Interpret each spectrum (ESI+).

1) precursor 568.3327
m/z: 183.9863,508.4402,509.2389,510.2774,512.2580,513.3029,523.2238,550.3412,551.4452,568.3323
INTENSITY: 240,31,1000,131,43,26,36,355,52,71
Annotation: Ion formula probably C28H52NNaO7P+. This scan alone may not settle the call. Some main peaks are unassigned, so the spectrum may be mixed. Retention time: 1086 s.

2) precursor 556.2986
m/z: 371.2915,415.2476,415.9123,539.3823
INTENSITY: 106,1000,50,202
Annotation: The ion is C28H47NO8P+. This scan alone may not settle the call. Retention time: 1041 s.

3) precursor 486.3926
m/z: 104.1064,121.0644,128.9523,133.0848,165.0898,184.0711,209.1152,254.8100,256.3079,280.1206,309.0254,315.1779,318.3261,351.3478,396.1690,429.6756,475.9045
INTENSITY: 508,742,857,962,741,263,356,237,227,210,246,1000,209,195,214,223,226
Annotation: By mass alone: 133.0848 C6H13O3+, 121.0644 C8H9O+, 104.1064 C5H14NO+. Possible markers: 133.0848 (polyethylene glycol unit), 104.1064 (choline). Retention time: 1017 s.

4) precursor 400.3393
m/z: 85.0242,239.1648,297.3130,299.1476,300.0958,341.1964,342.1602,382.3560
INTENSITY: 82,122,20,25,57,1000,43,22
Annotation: Ion formula probably C23H46NO4+. Some main peaks are unassigned, so the spectrum may be mixed. Retention time: 1082 s.

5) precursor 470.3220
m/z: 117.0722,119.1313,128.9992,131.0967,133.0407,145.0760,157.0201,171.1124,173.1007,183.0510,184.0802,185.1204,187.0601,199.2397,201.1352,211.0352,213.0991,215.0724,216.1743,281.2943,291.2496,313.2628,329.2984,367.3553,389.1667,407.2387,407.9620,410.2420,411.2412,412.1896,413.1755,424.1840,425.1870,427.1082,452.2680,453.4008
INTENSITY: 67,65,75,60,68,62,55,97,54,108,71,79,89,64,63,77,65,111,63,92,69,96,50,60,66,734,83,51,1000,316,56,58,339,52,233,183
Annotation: The ion is C29H44NO4+. This scan alone may not settle the call. Retention time: 881 s.

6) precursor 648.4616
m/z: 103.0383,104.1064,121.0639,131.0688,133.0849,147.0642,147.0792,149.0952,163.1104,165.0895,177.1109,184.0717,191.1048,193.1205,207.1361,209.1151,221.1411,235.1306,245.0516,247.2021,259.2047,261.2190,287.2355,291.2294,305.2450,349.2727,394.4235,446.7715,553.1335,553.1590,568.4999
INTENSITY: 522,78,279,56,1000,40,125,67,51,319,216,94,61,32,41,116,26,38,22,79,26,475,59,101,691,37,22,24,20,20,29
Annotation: Ranked ion formulas (unconfirmed): C34H66NO10+, score 0.66. Under C34H66NO10+: assigned ions: 305.2450 C20H33O2+, 291.2294 C19H31O2+, 287.2355 C20H31O+, 261.2190 C18H29O+, 209.1151 C12H17O3+, 207.1361 C13H19O2+, 191.1048 C12H15O2+, 165.0895 C10H13O2+, 163.1104 C11H15O+, 149.0952 C10H13O+, 147.0792 C10H11O+, 147.0642 C6H11O4+, 131.0688 C6H11O3+, 121.0639 C8H9O+, 103.0383 C4H7O3+. Retention time: 1019 s.

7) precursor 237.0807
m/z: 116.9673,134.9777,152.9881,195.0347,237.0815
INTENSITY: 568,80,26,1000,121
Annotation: Likely calcium adduct ion: CaC8H21O3S+. Estimated probability 0.93. Retention time: 1135 s.

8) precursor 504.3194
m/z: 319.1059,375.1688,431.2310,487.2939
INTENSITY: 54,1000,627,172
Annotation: Ion formula probably C29H47NO4P+. Estimated probability 0.59. Retention time: 823 s.
Peak formulas, by exact mass: 319.1059 = C17H20O4P+; 375.1688 = C21H28O4P+; 431.2310 = C25H36O4P+ loss of C4H11N; 487.2939 = C29H44O4P+ loss of NH3
Candidates for C29H43O4P [M+NH4]+, with the chance of each: CC(C)(C)c1cc2c(c(C(C)(C)C)c1)OP(=O)(O)Oc1c(cc(C(C)(C)C)cc1C(C)(C)C)C2, p=29%; none of these, p=71%

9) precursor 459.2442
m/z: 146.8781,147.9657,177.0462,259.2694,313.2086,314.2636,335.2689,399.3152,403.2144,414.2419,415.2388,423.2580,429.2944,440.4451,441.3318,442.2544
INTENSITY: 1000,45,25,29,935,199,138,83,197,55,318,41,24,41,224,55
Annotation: Ion formula probably C21H41NaO7P+. This scan alone may not settle the call. Retention time: 1128 s.

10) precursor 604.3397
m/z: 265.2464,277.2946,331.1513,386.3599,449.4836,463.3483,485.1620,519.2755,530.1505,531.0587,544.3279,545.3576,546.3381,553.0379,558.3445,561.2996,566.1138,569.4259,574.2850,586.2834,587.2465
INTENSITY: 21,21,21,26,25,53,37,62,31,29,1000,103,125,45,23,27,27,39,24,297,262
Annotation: Ranked ion formulas (unconfirmed): C26H55NO12P+, score 0.11. Retention time: 1185 s.

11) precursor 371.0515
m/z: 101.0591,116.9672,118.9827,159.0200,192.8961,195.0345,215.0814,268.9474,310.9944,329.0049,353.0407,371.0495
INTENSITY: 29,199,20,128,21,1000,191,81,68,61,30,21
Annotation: Likely metal adduct ion. Estimated probability 0.78. Retention time: 876 s.

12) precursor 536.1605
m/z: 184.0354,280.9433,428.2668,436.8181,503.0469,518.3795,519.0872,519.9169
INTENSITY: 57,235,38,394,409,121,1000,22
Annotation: Likely siloxane background ion. This scan alone may not settle the call. Estimated probability 0.93. Retention time: 1011 s.

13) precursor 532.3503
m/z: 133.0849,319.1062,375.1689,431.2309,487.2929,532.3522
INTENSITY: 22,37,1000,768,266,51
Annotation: Ranked ion formulas (unconfirmed): C31H51NO4P+, score 0.81. The first would be C31H50NO4P as [M+H]+. Under C31H51NO4P+: peaks explained: 487.2929 C29H44O4P+, 431.2309 C25H36O4P+, 375.1689 C21H28O4P+. Losses from the precursor: C2H7N to 487.2929. Retention time: 809 s.

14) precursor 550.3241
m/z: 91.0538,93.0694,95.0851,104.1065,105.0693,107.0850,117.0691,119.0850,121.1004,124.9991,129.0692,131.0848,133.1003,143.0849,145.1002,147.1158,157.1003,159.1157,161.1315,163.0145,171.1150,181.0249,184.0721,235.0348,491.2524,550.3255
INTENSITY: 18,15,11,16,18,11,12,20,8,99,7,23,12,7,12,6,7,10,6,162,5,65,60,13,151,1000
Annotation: Ranked ion formulas (unconfirmed): C30H49NO6P+, score 0.63. The first would be C30H48NO6P as [M+H]+. Under C30H49NO6P+: fragment formulas: 491.2524 C27H40O6P+, 235.0348 C8H12O6P+, 184.0721 C5H15NO4P+, 181.0249 C5H10O5P+, 163.0145 C5H8O4P+, 159.1157 C12H15+, 157.1003 C12H13+, 145.1002 C11H13+, 143.0849 C11H11+, 133.1003 C10H13+, 131.0848 C10H11+, 129.0692 C10H9+, 124.9991 C2H6O4P+, 121.1004 C9H13+, 119.0850 C9H11+, 117.0691 C9H9+, 107.0850 C8H11+, 105.0693 C8H9+, 104.1065 C5H14NO+, 95.0851 C7H11+, 93.0694 C7H9+, 91.0538 C7H7+. Losses from the precursor: C3H9N to 491.2524. Retention time: 883 s.

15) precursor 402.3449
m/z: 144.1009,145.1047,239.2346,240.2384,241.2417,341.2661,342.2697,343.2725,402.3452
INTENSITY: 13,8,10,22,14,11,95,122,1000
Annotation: Losses from the precursor: C3H9N to 343.2725. By mass alone: 144.1009 C7H14NO2+. Retention time: 1090 s.

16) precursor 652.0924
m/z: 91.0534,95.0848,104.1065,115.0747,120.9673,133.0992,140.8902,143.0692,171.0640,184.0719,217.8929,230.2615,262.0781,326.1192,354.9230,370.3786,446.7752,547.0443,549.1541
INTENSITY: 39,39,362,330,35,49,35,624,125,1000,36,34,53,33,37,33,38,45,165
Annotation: By mass alone: 143.0692 C7H11O3+, 115.0747 C6H11O2+, 104.1065 C5H14NO+. Possible markers: 104.1065 (choline). Retention time: 1054 s.

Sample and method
Source: Mus musculus
Material: lung
Method: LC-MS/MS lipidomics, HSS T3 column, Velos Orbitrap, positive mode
Strain: C57BL/6J
Project: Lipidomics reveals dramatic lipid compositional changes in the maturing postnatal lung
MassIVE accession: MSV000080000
